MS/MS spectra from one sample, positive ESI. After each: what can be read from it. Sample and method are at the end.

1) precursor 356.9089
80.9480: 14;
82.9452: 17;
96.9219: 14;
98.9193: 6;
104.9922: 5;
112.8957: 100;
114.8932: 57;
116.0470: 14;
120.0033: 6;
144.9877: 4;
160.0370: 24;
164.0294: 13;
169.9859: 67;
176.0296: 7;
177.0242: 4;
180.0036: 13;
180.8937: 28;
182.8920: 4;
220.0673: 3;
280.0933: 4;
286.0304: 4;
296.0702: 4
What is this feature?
Reads as inorganic or metal-containing ion. Eluted at 14 s.

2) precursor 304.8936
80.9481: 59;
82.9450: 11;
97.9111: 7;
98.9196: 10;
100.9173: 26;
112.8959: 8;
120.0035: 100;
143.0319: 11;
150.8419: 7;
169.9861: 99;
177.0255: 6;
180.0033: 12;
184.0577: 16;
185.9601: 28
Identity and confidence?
Reads as inorganic or metal-containing ion. Eluted at 14 s.

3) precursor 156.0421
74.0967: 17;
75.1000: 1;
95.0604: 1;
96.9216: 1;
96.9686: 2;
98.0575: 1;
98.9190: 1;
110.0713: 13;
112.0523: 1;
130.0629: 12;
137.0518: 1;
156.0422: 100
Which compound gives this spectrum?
Reads as inorganic or metal-containing ion. This scan alone may not settle the call. Eluted at 15 s.
